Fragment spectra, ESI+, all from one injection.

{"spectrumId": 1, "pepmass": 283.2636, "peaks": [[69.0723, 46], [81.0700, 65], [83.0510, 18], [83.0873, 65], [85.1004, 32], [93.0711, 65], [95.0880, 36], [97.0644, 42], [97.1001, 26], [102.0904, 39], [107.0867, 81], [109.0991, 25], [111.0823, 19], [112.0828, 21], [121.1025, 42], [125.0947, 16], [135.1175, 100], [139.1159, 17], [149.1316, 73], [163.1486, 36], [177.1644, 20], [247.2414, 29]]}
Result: The ion is C18H35O2+. This scan alone may not settle the call. It comes off at 9.1 min.

{"spectrumId": 2, "pepmass": 738.5052, "peaks": [[95.0862, 6, "C7H11+"], [120.9664, 12], [164.0079, 39, "C2H8NNaO4P+"], [263.2383, 7, "C18H31O+"], [304.2617, 5, "C18H35NNaO+"], [337.2769, 9], [381.2977, 100, "C21H42NaO4+"], [382.3006, 26], [433.2382, 4], [461.1927, 4], [575.5006, 17, "C35H68NaO4+"], [576.5101, 9], [597.4865, 44], [598.4922, 22], [599.4990, 24], [601.5210, 23], [602.5203, 10], [695.4624, 20, "C37H69NaO8P+ loss of C2H5N"], [696.4604, 8, "C36H68NNaO8P+ loss of C3H6"], [735.4639, 5], [738.5046, 30, "C39H74NNaO8P+ (precursor)"]]}
Result: Ion C39H74NNaO8P+, likely [M+Na]+ of C39H74NO8P; structure open. Likely class: Glycerophospholipids. It comes off at 9.1 min.

{"spectrumId": 3, "pepmass": 738.5058, "peaks": [[120.9669, 12], [135.1187, 4], [145.9971, 5, "C2H6NNaO3P+"], [164.0091, 41, "C2H8NNaO4P+"], [175.1456, 4], [184.0739, 4], [263.2369, 6, "C18H31O+"], [306.2802, 12, "C20H36NO+"], [339.2906, 6, "C21H39O3+"], [575.5004, 22, "C35H68NaO4+"], [576.5125, 9], [597.4871, 34], [598.4868, 14], [599.4958, 13], [600.5021, 7], [601.5174, 100, "C37H70NaO4+"], [602.5240, 30], [695.4601, 19], [696.4680, 5], [738.5089, 28, "C39H74NNaO8P+ (precursor)"]]}
Result: Ion C39H74NNaO8P+, likely [M+Na]+ of C39H74NO8P; structure open. Likely class: Glycerophospholipids. It comes off at 9.3 min.

{"spectrumId": 4, "pepmass": 386.3424, "peaks": [[105.0703, 100, "C8H9+"], [106.0737, 8], [122.0966, 22, "C8H12N+"], [148.0759, 6, "C9H10NO+"], [384.3333, 4], [386.3404, 29]]}
Result: Tentatively the lipid FA 18:1 amide of phenethylamine (C26H43NO, [M+H]+). It comes off at 9.6 min.

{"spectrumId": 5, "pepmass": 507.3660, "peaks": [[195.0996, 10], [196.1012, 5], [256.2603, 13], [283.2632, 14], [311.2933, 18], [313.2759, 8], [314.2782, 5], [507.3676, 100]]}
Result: The ion is C28H52NaO6+. This scan alone may not settle the call. It comes off at 9.6 min.

{"spectrumId": 6, "pepmass": 533.3809, "peaks": [[109.1007, 2, "C8H13+"], [195.1004, 16, "C9H16NaO3+"], [196.0983, 2], [251.1276, 5, "C14H19O4+"], [282.2773, 2], [339.2914, 9], [340.2932, 2], [531.3597, 3], [533.3802, 100, "C30H54NaO6+ (precursor)"]]}
Result: Ion C30H54NaO6+, likely [M+Na]+ of C30H54O6; structure open. Likely class: Glycerolipids. It comes off at 9.7 min.

{"spectrumId": 7, "pepmass": 714.5518, "peaks": [[233.2263, 4, "C17H29+"], [250.2531, 10, "C17H32N+"], [262.2535, 100, "C18H32N+"], [263.2566, 21], [272.2585, 5, "C16H34NO2+"], [280.2637, 12, "C18H34NO+"], [504.4786, 5, "C33H62NO2+"], [516.4778, 18, "C34H62NO2+"], [517.4814, 7], [518.4912, 5], [534.4877, 14, "C34H64NO3+"], [535.4918, 5], [696.5400, 6, "C40H74NO8+ loss of H2O"]]}
Result: Tentatively the lipid HexCer 34:2;O3 (C40H75NO9, [M+H]+). It comes off at 9.9 min.

{"spectrumId": 8, "pepmass": 714.5522, "peaks": [[245.2272, 5, "C18H29+"], [250.2538, 10, "C17H32N+"], [262.2537, 100, "C18H32N+"], [263.2567, 21], [272.2593, 6, "C16H34NO2+"], [280.2643, 11, "C18H34NO+"], [504.4777, 5, "C33H62NO2+"], [516.4780, 20, "C34H62NO2+"], [517.4813, 8], [518.4917, 5], [534.4888, 14, "C34H64NO3+"], [535.4913, 5], [696.5404, 6, "C40H74NO8+ loss of H2O"]]}
Result: Tentatively the lipid HexCer 34:2;O3 (C40H75NO9, [M+H]+). It comes off at 10.0 min.

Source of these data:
Source given for the study: food metagenome
Acquired on: maXis
Preparation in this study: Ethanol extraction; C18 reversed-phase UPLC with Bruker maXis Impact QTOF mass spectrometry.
Sample metadata: method: C18 RP-UPLC, Bruker maXis Impact QTOF; extract: ethanol; material: food
Dataset: ONR - Human Diet - QTOF
